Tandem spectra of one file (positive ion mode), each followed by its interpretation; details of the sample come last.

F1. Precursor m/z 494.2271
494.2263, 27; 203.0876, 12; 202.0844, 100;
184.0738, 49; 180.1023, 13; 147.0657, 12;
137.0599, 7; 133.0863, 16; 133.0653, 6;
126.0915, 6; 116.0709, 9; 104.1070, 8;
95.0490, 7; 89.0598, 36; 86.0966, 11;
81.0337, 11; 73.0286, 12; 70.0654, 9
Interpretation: By mass alone: 147.0657 C6H11O4+, 133.0863 C6H13O3+, 126.0915 C7H12NO+, 116.0709 C5H10NO2+, 104.1070 C5H14NO+, 95.0490 C6H7O+, 89.0598 C4H9O2+, 86.0966 C5H12N+, 81.0337 C5H5O+, 73.0286 C3H5O2+, 70.0654 C4H8N+. Commonly read as 133.0863 (polyethylene glycol unit), 89.0598 (polyethylene glycol unit), though other structures fit. It comes off at 203 s.

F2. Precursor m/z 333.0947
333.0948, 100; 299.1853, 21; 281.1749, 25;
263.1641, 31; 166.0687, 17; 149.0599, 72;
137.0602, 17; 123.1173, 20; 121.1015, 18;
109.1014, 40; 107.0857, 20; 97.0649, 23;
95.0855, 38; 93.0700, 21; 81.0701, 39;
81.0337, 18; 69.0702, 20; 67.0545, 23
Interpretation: By mass alone: 137.0602 C8H9O2+, 123.1173 C9H15+, 121.1015 C9H13+, 109.1014 C8H13+, 107.0857 C8H11+, 97.0649 C6H9O+, 95.0855 C7H11+, 93.0700 C7H9+, 81.0701 C6H9+, 81.0337 C5H5O+, 69.0702 C5H9+, 67.0545 C5H7+. Candidate ion formulas, none certain: C10H22O10P+ 0.48; C15H18NaO7+ 0.14; C12H22KO8+ 0.13. It comes off at 222 s.

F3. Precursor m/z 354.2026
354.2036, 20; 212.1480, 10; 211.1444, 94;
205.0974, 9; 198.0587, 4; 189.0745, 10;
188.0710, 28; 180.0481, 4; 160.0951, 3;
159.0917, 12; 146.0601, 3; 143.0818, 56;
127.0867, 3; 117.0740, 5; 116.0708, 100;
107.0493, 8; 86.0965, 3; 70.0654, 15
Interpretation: Best ion formula, uncertain: C17H28N3O5+. The call may need more than this one scan. Confidence 0.64. It comes off at 207 s.
Annotated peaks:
- m/z 70.0654 C4H8N+
- m/z 107.0493 C7H7O+
- m/z 116.0708 C5H10NO2+
- m/z 143.0818 C6H11N2O2+
- m/z 159.0917 C10H11N2+
- m/z 188.0710 C11H10NO2+
- m/z 205.0974 C11H13N2O2+
- m/z 211.1444 C11H19N2O2+
- m/z 354.2036 C17H28N3O5+ (precursor)

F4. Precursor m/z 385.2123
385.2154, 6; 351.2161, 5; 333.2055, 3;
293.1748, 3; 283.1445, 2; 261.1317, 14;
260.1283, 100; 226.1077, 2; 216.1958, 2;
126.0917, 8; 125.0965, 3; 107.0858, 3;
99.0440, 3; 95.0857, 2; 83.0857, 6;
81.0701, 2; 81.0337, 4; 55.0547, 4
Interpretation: Best ion formula, uncertain: C22H29N2O4+. The call may need more than this one scan. Confidence 0.57. It comes off at 219 s.
Annotated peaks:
- m/z 83.0857 C6H11+
- m/z 126.0917 C7H12NO+
- m/z 260.1283 C15H18NO3+
- m/z 385.2154 C22H29N2O4+ (precursor)

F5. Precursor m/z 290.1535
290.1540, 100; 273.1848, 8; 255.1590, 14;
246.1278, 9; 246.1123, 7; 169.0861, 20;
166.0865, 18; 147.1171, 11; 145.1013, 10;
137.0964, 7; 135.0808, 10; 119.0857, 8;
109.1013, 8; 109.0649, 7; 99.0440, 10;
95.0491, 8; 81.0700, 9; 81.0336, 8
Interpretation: By mass alone: 147.1171 C11H15+, 145.1013 C11H13+, 137.0964 C9H13O+, 135.0808 C9H11O+, 119.0857 C9H11+, 109.1013 C8H13+, 109.0649 C7H9O+, 99.0440 C5H7O2+, 95.0491 C6H7O+, 81.0700 C6H9+, 81.0336 C5H5O+. It comes off at 202 s.

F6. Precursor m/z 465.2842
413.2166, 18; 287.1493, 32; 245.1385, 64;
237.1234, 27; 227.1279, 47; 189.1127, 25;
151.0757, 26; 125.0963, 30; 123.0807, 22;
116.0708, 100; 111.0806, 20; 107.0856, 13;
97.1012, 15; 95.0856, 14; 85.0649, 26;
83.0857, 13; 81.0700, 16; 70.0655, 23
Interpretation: By mass alone: 151.0757 C9H11O2+, 125.0963 C8H13O+, 123.0807 C8H11O+, 116.0708 C5H10NO2+, 111.0806 C7H11O+, 107.0856 C8H11+, 97.1012 C7H13+, 95.0856 C7H11+, 85.0649 C5H9O+, 83.0857 C6H11+, 81.0700 C6H9+, 70.0655 C4H8N+. Commonly read as 70.0655 (proline immonium), though other structures fit. It comes off at 211 s.

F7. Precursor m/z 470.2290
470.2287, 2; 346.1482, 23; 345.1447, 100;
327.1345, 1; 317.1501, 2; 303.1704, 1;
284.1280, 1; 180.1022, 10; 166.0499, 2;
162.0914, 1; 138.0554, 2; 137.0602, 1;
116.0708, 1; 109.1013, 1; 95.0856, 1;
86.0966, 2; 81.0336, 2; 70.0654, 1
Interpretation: Candidate ion formulas, none certain: C25H32N3O6+ 0.52. The first would be C25H31N3O6 as [M+H]+. Assuming C25H32N3O6+: peaks explained: 345.1447 C18H21N2O5+, 180.1022 C10H14NO2+. It comes off at 211 s.

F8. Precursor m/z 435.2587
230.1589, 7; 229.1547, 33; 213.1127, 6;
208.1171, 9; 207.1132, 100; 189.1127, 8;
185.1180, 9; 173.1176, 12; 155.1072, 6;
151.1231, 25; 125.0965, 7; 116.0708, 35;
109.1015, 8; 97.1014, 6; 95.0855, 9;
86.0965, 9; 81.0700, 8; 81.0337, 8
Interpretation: Best ion formula, uncertain: C22H35N4O5+. Confidence 0.50. It comes off at 225 s.
Annotated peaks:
- m/z 81.0337 C5H5O+
- m/z 81.0700 C6H9+
- m/z 86.0965 C5H12N+
- m/z 95.0855 C7H11+
- m/z 97.1014 C7H13+
- m/z 109.1015 C8H13+
- m/z 116.0708 C5H10NO2+
- m/z 125.0965 C8H13O+
- m/z 151.1231 C9H15N2+
- m/z 155.1072 C9H15O2+
- m/z 173.1176 C9H17O3+
- m/z 185.1180 C10H17O3+
- m/z 189.1127 C9H17O4+
- m/z 207.1132 C11H15N2O2+
- m/z 213.1127 C11H17O4+
- m/z 229.1547 C11H21N2O3+

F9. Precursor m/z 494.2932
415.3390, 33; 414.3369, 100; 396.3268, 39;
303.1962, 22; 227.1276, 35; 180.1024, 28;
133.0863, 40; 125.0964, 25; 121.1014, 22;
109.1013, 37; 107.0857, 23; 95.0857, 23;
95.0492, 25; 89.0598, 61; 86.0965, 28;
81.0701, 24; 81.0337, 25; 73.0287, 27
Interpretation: Best ion formula, uncertain: C27H44NO5S+. Confidence 0.68. It comes off at 212 s.
Annotated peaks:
- m/z 73.0287 C3H5O2+
- m/z 81.0337 C5H5O+
- m/z 81.0701 C6H9+
- m/z 86.0965 C5H12N+
- m/z 95.0492 C6H7O+
- m/z 95.0857 C7H11+
- m/z 107.0857 C8H11+
- m/z 109.1013 C8H13+
- m/z 121.1014 C9H13+
- m/z 125.0964 C8H13O+
- m/z 180.1024 C10H14NO2+
- m/z 227.1276 C12H19O4+
- m/z 303.1962 C19H27O3+
- m/z 396.3268 C27H42NO+ (H2O4S lost)
- m/z 414.3369 C27H44NO2+ (SO3 lost)

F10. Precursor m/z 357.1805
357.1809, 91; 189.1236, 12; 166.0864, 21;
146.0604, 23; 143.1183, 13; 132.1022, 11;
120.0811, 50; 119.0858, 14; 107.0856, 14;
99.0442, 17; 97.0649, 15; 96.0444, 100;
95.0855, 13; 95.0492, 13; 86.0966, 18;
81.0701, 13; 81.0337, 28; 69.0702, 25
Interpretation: Candidate ion formulas, none certain: C20H25N2O4+ 0.52. The first would be C20H24N2O4 as [M+H]+. Assuming C20H25N2O4+: main product ions: 189.1236 C8H17N2O3+, 166.0864 C9H12NO2+, 146.0604 C9H8NO+, 143.1183 C7H15N2O+, 132.1022 C6H14NO2+, 120.0811 C8H10N+, 119.0858 C9H11+, 107.0856 C8H11+, 99.0442 C5H7O2+, 97.0649 C6H9O+, 96.0444 C5H6NO+, 95.0855 C7H11+, 95.0492 C6H7O+, 86.0966 C5H12N+, 81.0701 C6H9+, 81.0337 C5H5O+, 69.0702 C5H9+. It comes off at 199 s.

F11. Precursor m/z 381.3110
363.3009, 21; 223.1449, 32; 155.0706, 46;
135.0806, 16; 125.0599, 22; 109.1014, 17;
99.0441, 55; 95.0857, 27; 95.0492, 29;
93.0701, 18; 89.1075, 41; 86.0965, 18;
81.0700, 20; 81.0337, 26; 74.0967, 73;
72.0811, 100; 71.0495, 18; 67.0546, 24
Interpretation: Best ion formula, uncertain: C22H41N2O3+. A better scan would help confirm this. Confidence 0.78. It comes off at 217 s.
Annotated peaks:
- m/z 67.0546 C5H7+
- m/z 71.0495 C4H7O+
- m/z 72.0811 C4H10N+
- m/z 74.0967 C4H12N+
- m/z 81.0337 C5H5O+
- m/z 81.0700 C6H9+
- m/z 86.0965 C5H12N+
- m/z 89.1075 C4H13N2+
- m/z 93.0701 C7H9+
- m/z 95.0492 C6H7O+
- m/z 95.0857 C7H11+
- m/z 99.0441 C5H7O2+
- m/z 109.1014 C8H13+
- m/z 125.0599 C7H9O2+
- m/z 135.0806 C9H11O+
- m/z 155.0706 C8H11O3+
- m/z 223.1449 C12H19N2O2+
- m/z 363.3009 C22H39N2O2+ (H2O lost)

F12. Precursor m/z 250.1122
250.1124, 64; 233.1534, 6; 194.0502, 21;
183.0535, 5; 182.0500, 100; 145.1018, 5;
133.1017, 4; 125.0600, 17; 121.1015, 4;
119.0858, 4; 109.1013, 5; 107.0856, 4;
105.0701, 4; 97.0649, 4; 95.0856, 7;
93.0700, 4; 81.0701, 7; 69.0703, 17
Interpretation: Tentatively N-(3-methylbut-2-enyl)-2-methylsulfanyl-7H-purin-6-amine, CSc1nc(NCC=C(C)C)c2[nH]cnc2n1 (C11H15N5S, [M+H]+). Confidence 0.54. It comes off at 225 s.
Candidates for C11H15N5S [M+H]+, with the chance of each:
- N-(3-methylbut-2-enyl)-2-methylsulfanyl-7H-purin-6-amine, CSc1nc(NCC=C(C)C)c2[nH]cnc2n1 0.54
- other 0.46
Annotated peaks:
- m/z 69.0703 C5H9+
- m/z 81.0701 C6H9+
- m/z 93.0700 C7H9+
- m/z 95.0856 C7H11+
- m/z 107.0856 C8H11+
- m/z 109.1013 C8H13+
- m/z 182.0500 C6H8N5S+ (C5H8 lost)
- m/z 194.0502 C7H8N5S+ (C4H8 lost)
- m/z 250.1124 C11H16N5S+ (precursor)

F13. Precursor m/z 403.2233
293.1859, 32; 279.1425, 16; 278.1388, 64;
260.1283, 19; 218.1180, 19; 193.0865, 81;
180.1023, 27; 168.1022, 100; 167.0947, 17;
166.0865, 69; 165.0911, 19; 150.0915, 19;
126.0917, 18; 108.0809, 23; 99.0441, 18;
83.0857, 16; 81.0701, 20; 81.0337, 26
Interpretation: Candidate ion formulas, none certain: C22H31N2O5+ 0.74. The first would be C22H30N2O5 as [M+H]+. Assuming C22H31N2O5+: main product ions: 293.1859 C16H25N2O3+, 278.1388 C15H20NO4+, 260.1283 C15H18NO3+, 218.1180 C13H16NO2+, 193.0865 C11H13O3+, 180.1023 C10H14NO2+, 168.1022 C9H14NO2+, 166.0865 C9H12NO2+, 165.0911 C10H13O2+, 150.0915 C9H12NO+, 126.0917 C7H12NO+, 108.0809 C7H10N+, 99.0441 C5H7O2+, 83.0857 C6H11+, 81.0701 C6H9+, 81.0337 C5H5O+. It comes off at 212 s.

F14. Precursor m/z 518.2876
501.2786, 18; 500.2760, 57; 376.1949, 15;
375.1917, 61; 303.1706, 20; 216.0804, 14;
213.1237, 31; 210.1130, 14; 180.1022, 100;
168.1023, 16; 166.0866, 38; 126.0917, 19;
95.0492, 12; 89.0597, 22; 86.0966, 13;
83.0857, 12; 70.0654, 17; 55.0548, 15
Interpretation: By mass alone: 168.1023 C9H14NO2+, 166.0866 C9H12NO2+, 126.0917 C7H12NO+, 95.0492 C6H7O+, 89.0597 C4H9O2+, 86.0966 C5H12N+, 83.0857 C6H11+, 70.0654 C4H8N+, 55.0548 C4H7+. Commonly read as 89.0597 (polyethylene glycol unit), 70.0654 (proline immonium), though other structures fit. Candidate ion formulas, none certain: C27H40N3O7+ 0.15. It comes off at 200 s.

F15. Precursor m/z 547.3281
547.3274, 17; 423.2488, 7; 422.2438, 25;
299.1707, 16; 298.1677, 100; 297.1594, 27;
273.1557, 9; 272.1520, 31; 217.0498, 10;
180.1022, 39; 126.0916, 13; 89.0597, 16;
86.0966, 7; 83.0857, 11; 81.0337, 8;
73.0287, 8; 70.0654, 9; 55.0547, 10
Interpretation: Ion C32H43N4O4+, likely [M+H]+ of C32H42N4O4; structure open. A better scan would help confirm this. Confidence 0.75. It comes off at 214 s.
Annotated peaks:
- m/z 55.0547 C4H7+
- m/z 70.0654 C4H8N+
- m/z 73.0287 C3H5O2+
- m/z 81.0337 C5H5O+
- m/z 83.0857 C6H11+
- m/z 86.0966 C5H12N+
- m/z 126.0916 C7H12NO+
- m/z 180.1022 C10H14NO2+
- m/z 217.0498 C12H9O4+
- m/z 272.1520 C16H20N2O2+•
- m/z 297.1594 C18H21N2O2+
- m/z 298.1677 C18H22N2O2+•
- m/z 422.2438 C25H32N3O3+
- m/z 547.3274 C32H43N4O4+ (precursor)

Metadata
Sample origin: Homo sapiens
MS platform: Q Exactive
Study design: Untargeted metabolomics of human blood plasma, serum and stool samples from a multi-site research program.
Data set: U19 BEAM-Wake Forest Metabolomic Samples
